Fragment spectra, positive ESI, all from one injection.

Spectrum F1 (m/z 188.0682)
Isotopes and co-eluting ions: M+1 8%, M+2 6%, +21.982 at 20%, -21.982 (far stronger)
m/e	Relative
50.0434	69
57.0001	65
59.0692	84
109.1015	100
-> Composition C9H11NNaO2+; not identified further. Another ion of the same compound would help confirm this. Much of the strong signal is not assigned to this ion. tR 4.6 min. CE 35.

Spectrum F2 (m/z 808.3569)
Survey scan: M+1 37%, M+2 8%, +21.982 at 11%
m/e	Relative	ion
128.0712	50	C6H10NO2+
138.0557	22	C7H8NO2+
173.0927	100	C7H13N2O3+
239.1035	30	C11H15N2O4+
302.1359	42	C12H20N3O6+
445.1940	15
462.2217	16
516.2320	28
605.2803	43	C24H41N6O12+
790.3491	16	C32H52N7O16+ (H2O lost)
-> [M+H]+ of C32H53N7O17; a weak lead is CC(=O)NC1C(O)OC(CO)C(O)C1OC(C)C(=O)NC(C)C(=O)NC(CCC(=O)NC(CCCC(N)C(=O)O)C(=O)NC(C)C(=O)NC(C)C(=O)O)C(=O)O or something close to it. Confidence 0.63. tR 4.6 min. CE 35.
Structure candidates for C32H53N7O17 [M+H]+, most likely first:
CC(=O)NC1C(O)OC(CO)C(O)C1OC(C)C(=O)NC(C)C(=O)NC(CCC(=O)NC(CCCC(N)C(=O)O)C(=O)NC(C)C(=O)NC(C)C(=O)O)C(=O)O, p=63%
not listed, p=37%

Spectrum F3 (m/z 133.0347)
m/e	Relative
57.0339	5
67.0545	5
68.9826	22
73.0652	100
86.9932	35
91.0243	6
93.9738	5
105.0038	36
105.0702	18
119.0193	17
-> Reads as magnesium adduct ion (MgC3H9O4+). Confidence 0.97. The spectrum may be mixed. tR 4.6 min. CE 35.

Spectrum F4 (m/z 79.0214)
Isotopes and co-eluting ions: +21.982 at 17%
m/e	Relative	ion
53.0263	6
57.1540	5
61.0109	16	C2H5S+ (H2O lost)
62.0187	6
62.9903	7	CH3OS+ (CH4 lost)
63.9981	100
69.0636	6
79.0216	75	precursor
-> C2H6OS, seen as [M+H]+; assigned to Dimethyl sulfoxide, C[S+](C)[O-]. Confidence 0.90. tR 4.6 min. CE 35.
Structure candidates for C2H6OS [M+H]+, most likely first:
Dimethyl sulfoxide, C[S+](C)[O-], p=90%
not listed, p=10%

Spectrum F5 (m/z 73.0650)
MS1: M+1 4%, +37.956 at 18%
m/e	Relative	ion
53.5685	20
55.0545	100	C4H7+ (H2O lost)
62.4990	24
68.4299	22
70.1114	25
73.0650	49	precursor
-> Likely formula C4H8O ([M+H]+, ion C4H9O+). This scan alone may not settle the call. Confidence 0.84. tR 4.6 min. CE 35.
Structure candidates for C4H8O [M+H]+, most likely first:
2-methylpropanal, CC(C)C=O, p=23%
Butanal, CCCC=O, p=22%
Cyclobutanol, OC1CCC1, p=8%
Butanone, CCC(C)=O, p=7%
not listed, p=40%

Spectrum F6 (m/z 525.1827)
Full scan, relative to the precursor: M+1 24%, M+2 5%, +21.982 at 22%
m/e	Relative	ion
102.0553	3
120.0449	100	C7H6NO+
168.0662	8	C8H10NO3+
214.0717	12	C9H12NO5+
241.0833	10	C10H13N2O5+
259.0938	5	C10H15N2O6+
343.1153	14	C14H19N2O8+ (C8H10N2O3 lost)
388.1365	17	C15H22N3O9+ (C7H7NO2 lost)
507.1745	3
525.1843	4	precursor
-> Tentatively Nc1ccc(C(=O)NC(CCC(=O)NC(CCC(=O)NC(CCC(=O)O)C(=O)O)C(=O)O)C(=O)O)cc1 (C22H28N4O11, [M+H]+). Likely class: Carboxylic acids and derivatives. Confidence 0.70. tR 4.6 min. CE 35.
Structure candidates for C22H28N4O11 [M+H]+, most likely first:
Nc1ccc(C(=O)NC(CCC(=O)NC(CCC(=O)NC(CCC(=O)O)C(=O)O)C(=O)O)C(=O)O)cc1, p=70%
not listed, p=30%

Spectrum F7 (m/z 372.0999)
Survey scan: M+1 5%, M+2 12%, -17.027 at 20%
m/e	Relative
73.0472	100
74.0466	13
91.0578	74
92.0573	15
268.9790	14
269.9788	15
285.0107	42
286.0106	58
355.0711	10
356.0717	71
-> Unknown. tR 4.6 min. CE 35.

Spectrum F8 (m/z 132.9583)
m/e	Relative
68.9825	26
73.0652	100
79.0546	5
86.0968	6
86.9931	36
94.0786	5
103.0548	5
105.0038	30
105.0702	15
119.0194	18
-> Unassigned. The spectrum may be mixed. tR 4.6 min. CE 35.

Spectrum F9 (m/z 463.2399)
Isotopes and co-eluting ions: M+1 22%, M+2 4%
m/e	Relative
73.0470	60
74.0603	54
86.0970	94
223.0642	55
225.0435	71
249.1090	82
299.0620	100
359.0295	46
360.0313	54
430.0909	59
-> Small ions: 86.0970 C5H12N+, 74.0603 C3H8NO+. Commonly read as 86.0970 (leucine or isoleucine immonium), though other structures fit. tR 4.7 min. CE 35.

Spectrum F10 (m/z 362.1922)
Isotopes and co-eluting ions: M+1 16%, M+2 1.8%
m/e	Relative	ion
74.0603	37	C3H8NO+
84.0448	14	C4H6NO+
86.0969	100	C5H12N+
88.0762	12	C4H10NO+
148.0609	25	C5H10NO4+
149.9983	16
150.0070	11
187.1450	44	C9H19N2O2+ (C6H9NO5 lost)
215.1402	41	C10H19N2O3+ (C5H9NO4 lost)
249.1091	48	C9H17N2O6+ (C6H11NO lost)
-> [M+H]+ of C15H27N3O7; a weak lead is Thr-Ile-Glu, CCC(C)C(NC(=O)C(N)C(C)O)C(=O)NC(CCC(=O)O)C(=O)O or something close to it. Confidence 0.51. tR 4.7 min. CE 35.

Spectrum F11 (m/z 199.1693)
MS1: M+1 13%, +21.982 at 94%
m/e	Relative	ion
55.0546	17	C4H7+ (C8H16O2 lost)
57.0701	4	C4H9+ (C8H14O2 lost)
69.0703	100	C5H9+ (C7H14O2 lost)
71.0493	4
74.0967	5
81.0703	3
83.0859	6	C6H11+ (C6H12O2 lost)
111.1174	36	C8H15+ (C4H8O2 lost)
168.9750	3
184.9698	4
-> Likely formula C12H22O2 ([M+H]+, ion C12H23O2+). Confidence 0.87. tR 4.7 min. CE 35.

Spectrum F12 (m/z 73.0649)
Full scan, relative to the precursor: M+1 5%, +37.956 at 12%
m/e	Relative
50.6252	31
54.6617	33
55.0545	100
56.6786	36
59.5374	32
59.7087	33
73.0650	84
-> Composition C4H9O+; not identified further. This scan alone may not settle the call. tR 4.7 min. CE 35.

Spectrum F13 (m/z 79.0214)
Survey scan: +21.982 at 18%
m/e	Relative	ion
58.9667	6
61.0109	17	C2H5S+ (H2O lost)
63.9981	100
79.0217	80	precursor
-> [M+H]+ of C2H6OS; a weak lead is Dimethyl sulfoxide, C[S+](C)[O-] or something close to it. Confidence 0.52. tR 4.7 min. CE 35.
Structure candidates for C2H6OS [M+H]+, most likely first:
Dimethyl sulfoxide, C[S+](C)[O-], p=47%
2-Mercaptoethanol, OCCS, p=17%
1-sulfanylethanol, CC(O)S, p=5%
not listed, p=31%

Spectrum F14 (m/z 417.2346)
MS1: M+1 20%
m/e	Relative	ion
70.0656	100	C4H8N+
72.0813	55	C4H10N+
169.1340	25	C9H17N2O+
171.1136	29	C8H15N2O2+
197.1289	16	C10H17N2O2+
199.1083	22	C9H15N2O3+
207.2028	11
280.1693	12	C17H20N4+•
298.1769	13	C14H24N3O4+ (C4H9NO3 lost)
417.2370	38	precursor
-> Likely formula C18H32N4O7 ([M+H]+, ion C18H33N4O7+). Confidence 0.71. tR 4.7 min. CE 35.
Structure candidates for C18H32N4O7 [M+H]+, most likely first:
CC(C)C(NC(=O)C1CCCN1C(=O)C(N)C(C)O)C(=O)NC(C(=O)O)C(C)O (in silico), p=8%
CC(C)C(N)C(=O)N1CCCC1C(=O)NC(C(=O)NC(C(=O)O)C(C)O)C(C)O (in silico), p=6%
not listed, p=86%

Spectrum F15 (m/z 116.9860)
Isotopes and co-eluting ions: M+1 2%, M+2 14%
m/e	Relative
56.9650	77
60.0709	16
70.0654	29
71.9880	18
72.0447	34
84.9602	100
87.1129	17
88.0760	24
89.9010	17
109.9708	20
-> Reads as inorganic or metal-containing ion. This scan alone may not settle the call. Confidence 0.78. tR 4.7 min. CE 35.

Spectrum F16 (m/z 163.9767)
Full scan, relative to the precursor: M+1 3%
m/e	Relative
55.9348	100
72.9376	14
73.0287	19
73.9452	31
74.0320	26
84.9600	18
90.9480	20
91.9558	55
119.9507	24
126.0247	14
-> Reads as inorganic or metal-containing ion. Confidence 0.80. tR 4.8 min. CE 35.

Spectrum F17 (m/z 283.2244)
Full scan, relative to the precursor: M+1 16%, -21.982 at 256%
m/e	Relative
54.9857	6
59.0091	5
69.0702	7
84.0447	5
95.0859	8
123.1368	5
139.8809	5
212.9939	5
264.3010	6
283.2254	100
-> Composition C15H32NaO3+; not identified further. Another ion of the same compound would help confirm this. tR 4.8 min. CE 35.

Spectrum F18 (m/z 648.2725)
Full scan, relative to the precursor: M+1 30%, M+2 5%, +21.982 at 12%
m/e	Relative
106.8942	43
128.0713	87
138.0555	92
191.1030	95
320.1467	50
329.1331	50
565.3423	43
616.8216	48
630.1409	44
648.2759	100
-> Ion formula probably C26H42N5O14+. This scan alone may not settle the call. tR 4.8 min. CE 35.

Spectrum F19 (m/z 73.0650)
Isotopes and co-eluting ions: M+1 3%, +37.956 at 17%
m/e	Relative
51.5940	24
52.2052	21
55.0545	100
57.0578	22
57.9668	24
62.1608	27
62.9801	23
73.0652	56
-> Likely formula C4H8O ([M+H]+, ion C4H9O+). tR 4.8 min. CE 35.

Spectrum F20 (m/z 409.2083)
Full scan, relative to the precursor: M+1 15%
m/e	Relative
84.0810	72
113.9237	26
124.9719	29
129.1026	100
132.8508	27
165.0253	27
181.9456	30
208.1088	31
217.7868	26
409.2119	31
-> Composition C19H29N4O6+; not identified further. This scan alone may not settle the call. Much of the strong signal is not assigned to this ion. tR 4.8 min. CE 35.

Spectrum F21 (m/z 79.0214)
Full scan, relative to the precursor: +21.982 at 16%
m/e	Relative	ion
51.3569	4
61.0110	21	C2H5S+ (H2O lost)
63.9982	100
79.0217	72	precursor
-> C2H6OS, seen as [M+H]+; assigned to Dimethyl sulfoxide, C[S+](C)[O-]. Confidence 0.90. tR 4.8 min. CE 35.
Structure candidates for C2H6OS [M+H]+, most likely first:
Dimethyl sulfoxide, C[S+](C)[O-], p=90%
not listed, p=10%

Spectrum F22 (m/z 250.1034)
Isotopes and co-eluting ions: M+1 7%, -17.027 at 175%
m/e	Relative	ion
57.0337	10	C3H5O+ (C5H11N3O5 lost)
72.0449	66	C3H6NO+ (C5H10N2O5 lost)
73.0287	8	C3H5O2+ (C5H11N3O4 lost)
88.0396	16	C3H6NO2+ (C5H10N2O4 lost)
113.0714	10	C5H9N2O+ (C3H7NO5 lost)
141.0665	92	C6H9N2O2+ (C2H7NO4 lost)
149.9628	8
169.0613	26	C7H9N2O3+ (CH7NO3 lost)
187.0721	100	C7H11N2O4+ (CH5NO2 lost)
215.0672	34	C8H11N2O5+ (H2O + NH3 lost)
-> Tentatively CC(NC(=O)C(=O)NC(C)C(=O)O)C(=O)O (C8H12N2O6, [M+NH4]+). Likely class: Carboxylic acids and derivatives. Confidence 0.64. tR 4.8 min. CE 35.
Structure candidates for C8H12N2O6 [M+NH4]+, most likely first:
CC(NC(=O)C(=O)NC(C)C(=O)O)C(=O)O, p=64%
not listed, p=36%

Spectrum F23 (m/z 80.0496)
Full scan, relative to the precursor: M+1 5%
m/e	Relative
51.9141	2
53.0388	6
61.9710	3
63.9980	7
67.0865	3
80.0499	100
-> Ion formula probably C5H6N+. tR 4.8 min. CE 35.

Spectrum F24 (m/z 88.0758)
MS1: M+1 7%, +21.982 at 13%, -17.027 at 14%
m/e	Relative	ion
51.0801	5
70.0656	34	C4H8N+ (H2O lost)
80.9560	5
88.0762	100	precursor
-> Likely formula C4H9NO ([M+H]+, ion C4H10NO+). Confidence 0.77. tR 4.9 min. CE 35.
Structure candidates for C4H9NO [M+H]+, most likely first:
2-(1-Aziridinyl)ethanol, OCCN1CC1, p=26%
(1-methylaziridin-2-yl)methanol, CN1CC1CO, p=5%
1-(methylamino)prop-2-en-1-ol, C=CC(O)NC, p=4%
not listed, p=65%

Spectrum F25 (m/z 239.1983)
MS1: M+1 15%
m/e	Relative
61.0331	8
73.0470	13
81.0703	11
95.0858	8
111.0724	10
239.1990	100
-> Reads as siloxane background ion. This scan alone may not settle the call. Confidence 0.93. tR 4.9 min. CE 35.

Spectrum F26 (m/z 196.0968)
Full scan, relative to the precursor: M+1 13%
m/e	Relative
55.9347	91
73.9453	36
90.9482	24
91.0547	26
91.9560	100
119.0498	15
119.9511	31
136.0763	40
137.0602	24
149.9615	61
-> Composition C10H14NO3+; not identified further. Much of the strong signal is not assigned to this ion. tR 4.9 min. CE 35.

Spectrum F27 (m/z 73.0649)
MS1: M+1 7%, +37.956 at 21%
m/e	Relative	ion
52.8253	20
55.0546	100	C4H7+ (H2O lost)
57.4100	19
60.5953	19
73.0651	37	precursor
-> Likely formula C4H8O ([M+H]+, ion C4H9O+). This scan alone may not settle the call. Confidence 0.89. tR 4.9 min. CE 35.
Structure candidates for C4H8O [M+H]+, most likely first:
2-methylpropanal, CC(C)C=O, p=23%
3-Buten-1-ol, C=CCCO, p=12%
Cyclobutanol, OC1CCC1, p=9%
Butanone, CCC(C)=O, p=7%
Cyclopropylmethanol, OCC1CC1, p=3%
not listed, p=46%

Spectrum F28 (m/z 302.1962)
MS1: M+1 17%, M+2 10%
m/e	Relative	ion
62.0604	7	C2H8NO+
81.0703	15	C6H9+
84.0812	10	C5H10N+
95.0857	3
102.0918	100	C5H12NO+
123.1173	24	C9H15+ (C6H13NO5 lost)
128.1074	4	C7H14NO+ (C8H14O4 lost)
302.1972	49	precursor
-> Tentatively CC1(C)CC(OC(=O)CCC(=O)O)CC(C)(C)N1CCO (C15H27NO5, [M+H]+). Confidence 0.64. tR 4.9 min. CE 35.
Structure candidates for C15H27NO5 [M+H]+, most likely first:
CC1(C)CC(OC(=O)CCC(=O)O)CC(C)(C)N1CCO, p=64%
CC1(C)CC(O)CC(C)(C)N1CCOC(=O)CCC(=O)O, p=5%
CCON1C(C)(C)CC(OC(=O)CCC(=O)O)CC1(C)C, p=4%
CC(O)N1C(C)(C)CC(OC(=O)CCC(=O)O)CC1(C)C, p=3%
not listed, p=24%

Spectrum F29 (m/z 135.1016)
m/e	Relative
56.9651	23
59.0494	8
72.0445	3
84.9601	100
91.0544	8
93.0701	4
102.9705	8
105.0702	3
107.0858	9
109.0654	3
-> Ion formula probably C6H15O3+. Much of the strong signal is not assigned to this ion. The spectrum may be mixed. tR 4.9 min. CE 35.

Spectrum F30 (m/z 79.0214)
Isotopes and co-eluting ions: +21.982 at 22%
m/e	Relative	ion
61.0111	26	C2H5S+ (H2O lost)
62.0188	8
63.9981	100
72.4624	5
79.0216	88	precursor
-> C2H6OS, seen as [M+H]+; assigned to Dimethyl sulfoxide, C[S+](C)[O-]. Confidence 0.90. tR 4.9 min. CE 35.
Structure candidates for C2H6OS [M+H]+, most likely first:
Dimethyl sulfoxide, C[S+](C)[O-], p=90%
not listed, p=10%

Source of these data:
Species: Vibrio cholerae
MS platform: Thermo Fusion Orbitrap
Sample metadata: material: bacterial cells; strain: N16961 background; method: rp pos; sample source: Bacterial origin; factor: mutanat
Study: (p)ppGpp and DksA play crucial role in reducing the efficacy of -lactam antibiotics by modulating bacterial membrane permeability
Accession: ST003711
